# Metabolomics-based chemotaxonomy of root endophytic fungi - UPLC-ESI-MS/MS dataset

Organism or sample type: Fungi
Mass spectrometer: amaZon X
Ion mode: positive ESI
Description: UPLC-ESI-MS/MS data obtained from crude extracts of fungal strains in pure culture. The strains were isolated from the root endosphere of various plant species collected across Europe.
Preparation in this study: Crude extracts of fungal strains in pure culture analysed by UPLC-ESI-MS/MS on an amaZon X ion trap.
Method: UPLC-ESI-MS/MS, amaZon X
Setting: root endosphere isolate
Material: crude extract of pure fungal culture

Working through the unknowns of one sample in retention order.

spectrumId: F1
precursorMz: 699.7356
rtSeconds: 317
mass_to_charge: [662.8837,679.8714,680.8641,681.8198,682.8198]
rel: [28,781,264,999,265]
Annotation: Reads as inorganic or metal-containing ion.

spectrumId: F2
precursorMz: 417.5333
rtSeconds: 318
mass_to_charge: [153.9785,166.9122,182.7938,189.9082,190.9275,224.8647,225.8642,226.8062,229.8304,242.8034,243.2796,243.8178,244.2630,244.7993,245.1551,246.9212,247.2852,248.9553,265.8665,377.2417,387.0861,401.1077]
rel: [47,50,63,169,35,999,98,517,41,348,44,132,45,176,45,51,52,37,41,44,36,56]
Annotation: Reads as inorganic or metal-containing ion.
